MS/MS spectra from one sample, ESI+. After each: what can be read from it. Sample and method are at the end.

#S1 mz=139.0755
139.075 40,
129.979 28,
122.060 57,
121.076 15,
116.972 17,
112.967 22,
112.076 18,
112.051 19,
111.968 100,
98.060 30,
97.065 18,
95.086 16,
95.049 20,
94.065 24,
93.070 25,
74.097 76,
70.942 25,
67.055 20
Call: C8H11O2+; most likely C8H10O2 as [M+H]+. No structure assigned. Much of the strong signal is not assigned to this ion. tR 9.9 min.

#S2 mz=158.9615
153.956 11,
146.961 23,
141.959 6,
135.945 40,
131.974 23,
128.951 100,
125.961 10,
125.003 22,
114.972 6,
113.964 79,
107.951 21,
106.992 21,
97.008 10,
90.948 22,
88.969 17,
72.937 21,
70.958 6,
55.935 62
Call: Likely inorganic or metal-containing ion. tR 10.0 min.

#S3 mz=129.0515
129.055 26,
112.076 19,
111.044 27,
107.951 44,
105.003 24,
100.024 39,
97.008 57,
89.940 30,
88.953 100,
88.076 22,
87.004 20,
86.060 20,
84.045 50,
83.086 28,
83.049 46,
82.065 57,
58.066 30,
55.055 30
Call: Precursor loses C3H6 to 87.004. Small ions: 84.045 C4H6NO+. No formula scored well. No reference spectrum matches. tR 10.0 min.

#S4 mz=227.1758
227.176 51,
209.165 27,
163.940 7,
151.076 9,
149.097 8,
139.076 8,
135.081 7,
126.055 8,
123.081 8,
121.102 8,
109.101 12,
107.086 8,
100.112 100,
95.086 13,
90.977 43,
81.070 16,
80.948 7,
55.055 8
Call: Tentative composition C12H23N2O2+. tR 9.9 min.
Candidates for C12H22N2O2 [M+H]+, with the chance of each: 1,8-diazacyclotetradecane-2,7-dione, O=C1CCCCC(=O)NCCCCCCN1: 0.14; 3-(2-methylbutyl)-6-propan-2-ylpiperazine-2,5-dione, CCC(C)CC1NC(=O)C(C(C)C)NC1=O: 0.04; 3-pentyl-6-propan-2-ylpiperazine-2,5-dione, CCCCCC1NC(=O)C(C(C)C)NC1=O: 0.04; none of these: 0.78
Annotated peaks: 227.176 C12H23N2O2+ (precursor); 209.165 C12H21N2O+ (loss of H2O); 149.097 C10H13O+ (loss of C2H10N2O); 139.076 C8H11O2+ (loss of C4H12N2); 135.081 C9H11O+ (loss of C3H12N2O); 126.055 C6H8NO2+; 123.081 C8H11O+; 121.102 C9H13+; 109.101 C8H13+; 107.086 C8H11+; 100.112 C6H14N+; 95.086 C7H11+; 81.070 C6H9+; 55.055 C4H7+

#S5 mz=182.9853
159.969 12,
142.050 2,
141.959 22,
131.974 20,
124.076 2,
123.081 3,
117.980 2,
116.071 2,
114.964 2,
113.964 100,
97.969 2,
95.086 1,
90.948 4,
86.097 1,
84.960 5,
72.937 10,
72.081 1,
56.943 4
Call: Likely inorganic or metal-containing ion. tR 9.9 min.

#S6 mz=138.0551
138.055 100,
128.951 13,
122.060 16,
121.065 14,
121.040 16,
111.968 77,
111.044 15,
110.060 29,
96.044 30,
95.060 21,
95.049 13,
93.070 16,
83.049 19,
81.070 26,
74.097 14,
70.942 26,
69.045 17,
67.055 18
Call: Tentative composition C7H8NO2+. tR 9.9 min.

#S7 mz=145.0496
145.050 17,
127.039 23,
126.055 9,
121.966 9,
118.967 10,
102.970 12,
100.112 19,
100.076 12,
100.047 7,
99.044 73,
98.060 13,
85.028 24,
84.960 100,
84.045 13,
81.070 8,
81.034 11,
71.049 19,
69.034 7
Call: Ion formula C6H9O4+; adduct and structure open. tR 10.0 min.

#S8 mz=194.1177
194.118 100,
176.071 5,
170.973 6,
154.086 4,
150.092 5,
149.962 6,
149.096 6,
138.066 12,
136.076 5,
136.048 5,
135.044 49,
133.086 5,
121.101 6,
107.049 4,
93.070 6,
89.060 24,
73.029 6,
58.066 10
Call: C11H16NO2+; most likely C11H15NO2 as [M+H]+. No structure assigned. tR 10.0 min.
Annotated peaks: 194.118 C11H16NO2+ (precursor); 154.086 C8H12NO2+ (loss of C3H4); 150.092 C9H12NO+ (loss of C2H4O); 149.096 C10H13O+ (loss of CH3NO); 136.076 C8H10NO+ (loss of C3H6O); 135.044 C8H7O2+ (loss of C3H9N); 121.101 C9H13+ (loss of C2H3NO2); 107.049 C7H7O+ (loss of C4H9NO); 93.070 C7H9+; 73.029 C3H5O2+; 58.066 C3H8N+

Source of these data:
Organism or sample type: Homo sapiens
Mass spectrometer: Q Exactive
Study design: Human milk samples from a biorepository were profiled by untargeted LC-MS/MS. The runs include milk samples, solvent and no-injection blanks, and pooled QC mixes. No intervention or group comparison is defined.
This injection: material: human milk
Keywords: Human milk, Breastmilk
